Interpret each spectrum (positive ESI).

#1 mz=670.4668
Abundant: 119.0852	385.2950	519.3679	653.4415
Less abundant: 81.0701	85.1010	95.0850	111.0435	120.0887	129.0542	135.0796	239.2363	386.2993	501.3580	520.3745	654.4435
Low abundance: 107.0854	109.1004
Ion formula probably C40H64NO7+. RT 19.1 min.
Peaks:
- 653.4415: C40H61O7+ (loss of NH3)
- 519.3679: C31H51O6+ (loss of C9H13NO)
- 501.3580: C31H49O5+ (loss of C9H15NO2)
- 385.2950: C22H41O5+
- 239.2363: C16H31O+
- 135.0796: C9H11O+
- 129.0542: C6H9O3+
- 119.0852: C9H11+
- 111.0435: C6H7O2+
- 109.1004: C8H13+
- 107.0854: C8H11+
- 95.0850: C7H11+
- 85.1010: C6H13+
- 81.0701: C6H9+
Possible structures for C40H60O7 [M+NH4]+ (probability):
- CCCCCCCCCCCCCCCC(=O)OCC(O)C1OC(c2ccc(C)c(C)c2)OC2COC(c3ccc(C)c(C)c3)OC21 (in silico) (11%)
- CCCCCCCCCCCCCCCC(=O)OC(CO)C1OC(c2ccc(C)c(C)c2)OC2COC(c3ccc(C)c(C)c3)OC21 (in silico) (3%)
- something else (86%)

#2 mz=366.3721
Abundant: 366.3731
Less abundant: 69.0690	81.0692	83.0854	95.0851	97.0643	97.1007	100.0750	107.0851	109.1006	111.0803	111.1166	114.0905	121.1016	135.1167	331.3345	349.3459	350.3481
C24H48NO+; most likely C24H47NO as [M+H]+. No structure assigned. Likely class: Fatty Acyls. RT 19.2 min.
Peaks:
- 366.3731: C24H48NO+ (precursor)
- 349.3459: C24H45O+ (loss of NH3)
- 331.3345: C24H43+ (loss of H2O + NH3)
- 135.1167: C10H15+
- 121.1016: C9H13+
- 114.0905: C6H12NO+
- 111.1166: C8H15+
- 111.0803: C7H11O+
- 109.1006: C8H13+
- 107.0851: C8H11+
- 100.0750: C5H10NO+
- 97.1007: C7H13+
- 97.0643: C6H9O+
- 95.0851: C7H11+
- 83.0854: C6H11+
- 81.0692: C6H9+
- 69.0690: C5H9+

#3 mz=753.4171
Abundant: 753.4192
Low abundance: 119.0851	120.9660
Reads as siloxane background ion. This scan alone may not settle the call. RT 19.2 min.

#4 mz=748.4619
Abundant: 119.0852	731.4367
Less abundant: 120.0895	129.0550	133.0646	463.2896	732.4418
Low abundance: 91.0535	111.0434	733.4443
Neutral losses: NH3 to 731.4367. Formula candidates: C41H66NO11+ (score 0.81, explains 85%). Assuming C41H66NO11+: fragments: 731.4367 C41H63O11+, 463.2896 C23H43O9+, 133.0646 C9H9O+, 129.0550 C6H9O3+, 119.0852 C9H11+, 111.0434 C6H7O2+, 91.0535 C7H7+. RT 19.3 min.

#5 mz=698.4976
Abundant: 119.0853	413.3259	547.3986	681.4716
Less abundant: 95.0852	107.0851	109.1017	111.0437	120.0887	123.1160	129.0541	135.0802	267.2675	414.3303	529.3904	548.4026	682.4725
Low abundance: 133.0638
Ion formula probably C42H68NO7+. RT 19.9 min.
Peaks:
- 681.4716: C42H65O7+ (loss of NH3)
- 547.3986: C33H55O6+ (loss of C9H13NO)
- 413.3259: C24H45O5+
- 267.2675: C18H35O+
- 135.0802: C9H11O+
- 133.0638: C9H9O+
- 129.0541: C6H9O3+
- 123.1160: C9H15+
- 119.0853: C9H11+
- 111.0437: C6H7O2+
- 109.1017: C8H13+
- 107.0851: C8H11+
- 95.0852: C7H11+
Possible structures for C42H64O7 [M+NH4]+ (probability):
- CCCCCCCCCCCCCCCCCC(=O)OCC(O)C1OC(c2ccc(C)c(C)c2)OC2COC(c3ccc(C)c(C)c3)OC21 (33%)
- something else (67%)

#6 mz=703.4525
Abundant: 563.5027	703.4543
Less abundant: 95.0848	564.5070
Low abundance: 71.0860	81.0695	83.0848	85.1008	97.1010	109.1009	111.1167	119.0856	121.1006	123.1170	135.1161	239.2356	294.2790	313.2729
Ion formula probably C42H64NaO7+. This scan alone may not settle the call. RT 20.1 min.

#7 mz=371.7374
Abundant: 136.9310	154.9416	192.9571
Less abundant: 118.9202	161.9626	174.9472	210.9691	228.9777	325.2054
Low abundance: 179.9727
Reads as inorganic or metal-containing ion. RT 23.0 min.

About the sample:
Organism: Burkholderia
MS platform: impact
Preparation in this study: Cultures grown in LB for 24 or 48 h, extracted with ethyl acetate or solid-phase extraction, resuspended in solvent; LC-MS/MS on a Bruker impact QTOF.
Extract: solid-phase extraction
Time: 24 h
Medium: LB
Strain: Burkholderia thailandensis E264
Project: Burkholderia trimethoprim LB
Repository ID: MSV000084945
